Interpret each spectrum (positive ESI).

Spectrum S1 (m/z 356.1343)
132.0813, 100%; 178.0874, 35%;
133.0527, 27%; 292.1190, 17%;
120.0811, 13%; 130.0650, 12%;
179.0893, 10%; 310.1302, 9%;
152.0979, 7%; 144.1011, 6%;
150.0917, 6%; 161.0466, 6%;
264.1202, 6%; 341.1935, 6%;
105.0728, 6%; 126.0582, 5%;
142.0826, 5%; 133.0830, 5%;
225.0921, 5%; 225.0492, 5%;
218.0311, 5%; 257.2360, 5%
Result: Mass differences fit CH2O2 + H2O to 292.1190. Small ions: 132.0813 C9H10N+, 130.0650 C9H8N+, 120.0811 C8H10N+. Ranked ion formulas (unconfirmed): C17H26NO3S2+ (78% of fragment height). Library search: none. RT = 1.1 min

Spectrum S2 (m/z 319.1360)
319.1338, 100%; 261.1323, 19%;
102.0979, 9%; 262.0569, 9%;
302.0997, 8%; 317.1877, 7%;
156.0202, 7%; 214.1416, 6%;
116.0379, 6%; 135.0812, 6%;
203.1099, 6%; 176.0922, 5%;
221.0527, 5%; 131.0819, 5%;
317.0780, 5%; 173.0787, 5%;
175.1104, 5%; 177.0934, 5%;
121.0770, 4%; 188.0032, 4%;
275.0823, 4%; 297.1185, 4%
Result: Mass differences fit C6H10O4 to 173.0787. Small ions: 131.0819 C5H11N2O2+. No confident formula. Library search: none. RT = 2.1 min

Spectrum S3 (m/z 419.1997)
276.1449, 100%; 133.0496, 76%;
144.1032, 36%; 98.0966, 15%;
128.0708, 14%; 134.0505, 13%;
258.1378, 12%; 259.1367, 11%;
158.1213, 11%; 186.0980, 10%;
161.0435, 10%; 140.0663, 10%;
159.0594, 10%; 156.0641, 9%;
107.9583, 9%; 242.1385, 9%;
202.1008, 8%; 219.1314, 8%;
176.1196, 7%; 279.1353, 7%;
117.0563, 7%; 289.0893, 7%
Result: Small ions: 144.1032 C7H14NO2+, 98.0966 C6H12N+. No confident formula. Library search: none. RT = 2.4 min

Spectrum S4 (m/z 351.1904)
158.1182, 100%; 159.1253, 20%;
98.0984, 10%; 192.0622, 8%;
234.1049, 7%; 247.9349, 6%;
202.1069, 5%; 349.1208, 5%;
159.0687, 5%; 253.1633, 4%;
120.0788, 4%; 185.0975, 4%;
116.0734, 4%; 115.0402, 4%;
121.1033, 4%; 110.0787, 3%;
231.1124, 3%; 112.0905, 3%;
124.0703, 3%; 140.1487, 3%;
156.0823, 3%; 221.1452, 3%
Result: Tentative composition C18H27N2O5+. Estimated probability 0.58. RT = 3.2 min.
Ranked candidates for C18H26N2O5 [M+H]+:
- CC(C)CC(NC(C)C(=O)O)C(=O)NC(Cc1ccccc1)C(=O)O, p=10%
- other, p=90%
Fragment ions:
- 202.1069 C9H16NO4+ (C9H11NO lost)
- 158.1182 C8H16NO2+ (C10H11NO3 lost)

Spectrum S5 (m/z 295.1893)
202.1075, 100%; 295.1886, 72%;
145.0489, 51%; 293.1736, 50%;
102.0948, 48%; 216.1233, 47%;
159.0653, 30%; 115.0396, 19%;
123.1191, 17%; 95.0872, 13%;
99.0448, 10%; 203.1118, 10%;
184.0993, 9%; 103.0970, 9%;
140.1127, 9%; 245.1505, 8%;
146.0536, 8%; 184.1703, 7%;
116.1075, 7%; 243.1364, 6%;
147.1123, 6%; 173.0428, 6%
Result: Small ions: 147.1123 C6H15N2O2+, 115.0396 C5H7O3+, 99.0448 C5H7O2+. No confident formula. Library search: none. RT = 3.6 min

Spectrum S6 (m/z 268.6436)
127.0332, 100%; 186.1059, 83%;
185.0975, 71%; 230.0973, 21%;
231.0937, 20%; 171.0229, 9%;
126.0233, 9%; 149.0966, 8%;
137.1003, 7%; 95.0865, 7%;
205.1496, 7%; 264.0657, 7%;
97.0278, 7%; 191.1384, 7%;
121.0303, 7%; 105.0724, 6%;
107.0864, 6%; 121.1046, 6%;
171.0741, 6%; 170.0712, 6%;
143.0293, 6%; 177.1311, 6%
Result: No confident formula. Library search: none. RT = 3.8 min

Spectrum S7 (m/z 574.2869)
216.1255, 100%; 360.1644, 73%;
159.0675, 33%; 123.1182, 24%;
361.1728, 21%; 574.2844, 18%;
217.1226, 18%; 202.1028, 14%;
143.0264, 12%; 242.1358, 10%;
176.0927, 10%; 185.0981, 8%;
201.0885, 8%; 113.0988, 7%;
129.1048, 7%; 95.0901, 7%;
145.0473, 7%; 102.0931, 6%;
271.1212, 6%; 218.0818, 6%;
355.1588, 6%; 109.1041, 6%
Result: Tentative composition C27H44NO12+. A better scan would help confirm this. Estimated probability 0.75. RT = 3.8 min.
Fragment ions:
- 574.2844 C27H44NO12+ (precursor)
- 361.1728 C13H29O11+
- 355.1588 C14H27O10+
- 218.0818 C12H12NO3+
- 217.1226 C14H17O2+
- 176.0927 C7H14NO4+
- 159.0675 C10H9NO+•
- 123.1182 C9H15+

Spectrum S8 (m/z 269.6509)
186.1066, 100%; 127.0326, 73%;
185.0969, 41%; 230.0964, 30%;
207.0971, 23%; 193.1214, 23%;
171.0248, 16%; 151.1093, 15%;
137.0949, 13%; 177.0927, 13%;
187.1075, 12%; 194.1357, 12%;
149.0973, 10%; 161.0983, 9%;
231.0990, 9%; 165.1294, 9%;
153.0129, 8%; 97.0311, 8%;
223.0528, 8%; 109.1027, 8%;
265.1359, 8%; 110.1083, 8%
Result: No confident formula. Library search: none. RT = 3.9 min

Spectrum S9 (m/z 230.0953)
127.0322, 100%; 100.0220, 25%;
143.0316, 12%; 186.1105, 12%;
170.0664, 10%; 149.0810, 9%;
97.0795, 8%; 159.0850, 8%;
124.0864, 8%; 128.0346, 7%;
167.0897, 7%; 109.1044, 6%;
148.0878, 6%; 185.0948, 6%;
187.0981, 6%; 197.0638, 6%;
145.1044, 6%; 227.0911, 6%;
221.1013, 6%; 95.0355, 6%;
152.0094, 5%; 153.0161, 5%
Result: Ion formula C9H16N3O2S+; adduct and structure open. A better scan would help confirm this. Estimated probability 0.98. RT = 4.0 min.
Fragment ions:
- 159.0850 C8H15OS+ (CHN3O lost)
- 148.0878 C8H10N3+ (CH6O2S lost)
- 127.0322 C5H7N2S+ (C4H9NO2 lost)
- 124.0864 C6H10N3+ (C3H6O2S lost)
- 100.0220 C4H6NS+ (C5H10N2O2 lost)

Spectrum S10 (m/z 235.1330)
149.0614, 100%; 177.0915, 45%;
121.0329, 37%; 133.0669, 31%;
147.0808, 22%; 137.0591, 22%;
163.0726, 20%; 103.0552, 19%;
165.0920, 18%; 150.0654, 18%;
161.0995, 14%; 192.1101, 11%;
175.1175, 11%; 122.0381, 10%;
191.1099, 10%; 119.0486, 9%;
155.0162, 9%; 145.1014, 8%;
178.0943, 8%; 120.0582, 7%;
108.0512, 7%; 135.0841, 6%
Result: Ion formula C14H19O3+; adduct and structure open. A better scan would help confirm this. Some main peaks are unassigned, so the spectrum may be mixed. RT = 5.0 min

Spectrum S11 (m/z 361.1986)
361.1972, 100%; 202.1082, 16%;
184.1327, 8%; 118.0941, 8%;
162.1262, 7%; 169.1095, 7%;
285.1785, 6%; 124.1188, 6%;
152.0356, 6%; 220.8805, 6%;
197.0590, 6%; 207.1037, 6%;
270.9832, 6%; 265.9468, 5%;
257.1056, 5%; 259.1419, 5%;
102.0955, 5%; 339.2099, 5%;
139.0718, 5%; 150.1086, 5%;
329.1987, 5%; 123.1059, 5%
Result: Tentative composition C19H30NaO5+. Another ion of the same compound would help confirm this. RT = 5.2 min

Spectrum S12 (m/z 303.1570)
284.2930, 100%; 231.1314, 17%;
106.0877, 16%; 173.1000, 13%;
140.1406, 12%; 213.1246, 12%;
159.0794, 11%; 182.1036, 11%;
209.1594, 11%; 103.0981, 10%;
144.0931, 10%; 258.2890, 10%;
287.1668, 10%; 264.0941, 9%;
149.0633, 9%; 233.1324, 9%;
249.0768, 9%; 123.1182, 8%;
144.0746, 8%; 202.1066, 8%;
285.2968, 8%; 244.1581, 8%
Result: Small ions: 123.1182 C9H15+, 106.0877 C4H12NO2+, 103.0981 C3H11N4+. No confident formula. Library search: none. RT = 5.5 min

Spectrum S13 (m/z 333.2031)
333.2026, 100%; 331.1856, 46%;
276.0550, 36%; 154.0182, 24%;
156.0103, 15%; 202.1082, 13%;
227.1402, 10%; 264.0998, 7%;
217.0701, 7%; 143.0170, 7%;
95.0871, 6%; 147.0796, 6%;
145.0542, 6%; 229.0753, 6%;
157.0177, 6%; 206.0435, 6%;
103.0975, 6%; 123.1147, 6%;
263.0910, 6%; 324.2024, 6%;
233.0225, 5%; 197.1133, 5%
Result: Ion formula C18H30NaO4+; adduct and structure open. Another ion of the same compound would help confirm this. RT = 5.7 min

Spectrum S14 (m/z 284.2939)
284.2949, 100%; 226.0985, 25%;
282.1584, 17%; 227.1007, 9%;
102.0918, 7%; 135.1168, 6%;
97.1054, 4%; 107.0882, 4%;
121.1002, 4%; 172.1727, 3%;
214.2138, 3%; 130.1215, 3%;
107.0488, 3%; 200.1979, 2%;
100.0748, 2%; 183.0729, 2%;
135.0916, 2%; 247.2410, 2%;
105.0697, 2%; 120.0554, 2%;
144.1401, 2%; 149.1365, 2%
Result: Tentative composition C18H38NO+. A better scan would help confirm this. RT = 7.8 min

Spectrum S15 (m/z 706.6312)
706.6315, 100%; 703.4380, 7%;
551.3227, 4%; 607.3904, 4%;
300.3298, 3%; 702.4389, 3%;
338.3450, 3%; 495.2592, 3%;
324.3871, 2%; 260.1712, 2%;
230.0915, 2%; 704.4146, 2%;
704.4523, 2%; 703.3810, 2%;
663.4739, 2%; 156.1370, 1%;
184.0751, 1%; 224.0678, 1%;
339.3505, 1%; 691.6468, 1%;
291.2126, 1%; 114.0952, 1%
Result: Ion formula C42H85NNaO5+; adduct and structure open. Another ion of the same compound would help confirm this. RT = 9.2 min

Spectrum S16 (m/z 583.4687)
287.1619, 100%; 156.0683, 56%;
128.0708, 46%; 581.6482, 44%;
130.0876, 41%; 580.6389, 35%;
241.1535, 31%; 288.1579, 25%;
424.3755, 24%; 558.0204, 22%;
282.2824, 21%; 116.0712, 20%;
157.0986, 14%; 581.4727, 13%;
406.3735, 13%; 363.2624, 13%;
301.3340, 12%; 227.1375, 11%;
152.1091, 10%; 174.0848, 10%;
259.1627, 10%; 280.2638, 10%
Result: Small ions: 130.0876 C6H12NO2+, 116.0712 C5H10NO2+. No confident formula. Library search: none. RT = 9.2 min

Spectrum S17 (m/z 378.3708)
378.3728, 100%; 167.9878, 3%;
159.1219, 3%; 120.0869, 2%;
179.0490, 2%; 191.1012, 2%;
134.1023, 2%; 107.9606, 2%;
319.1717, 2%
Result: Tentative composition C25H48NO+. A better scan would help confirm this. RT = 10.4 min

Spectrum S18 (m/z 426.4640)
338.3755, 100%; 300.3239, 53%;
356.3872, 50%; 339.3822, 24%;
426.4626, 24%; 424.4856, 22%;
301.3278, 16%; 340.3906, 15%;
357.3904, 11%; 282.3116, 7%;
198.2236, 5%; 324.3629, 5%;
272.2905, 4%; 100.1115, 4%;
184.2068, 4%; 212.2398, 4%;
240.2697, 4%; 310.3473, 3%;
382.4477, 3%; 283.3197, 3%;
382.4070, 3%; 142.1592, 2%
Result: Tentative composition C28H60NO+. A better scan would help confirm this. RT = 11.7 min

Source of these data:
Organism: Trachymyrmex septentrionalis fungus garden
MS platform: maXis
Study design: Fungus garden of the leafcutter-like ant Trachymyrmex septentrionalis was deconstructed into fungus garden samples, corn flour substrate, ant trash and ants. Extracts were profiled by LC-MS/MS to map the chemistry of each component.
This injection: material: fungus garden; extract: dichloromethane:methanol 2:1; method: C18 reversed phase, ESI positive, maXis Q-TOF
Title: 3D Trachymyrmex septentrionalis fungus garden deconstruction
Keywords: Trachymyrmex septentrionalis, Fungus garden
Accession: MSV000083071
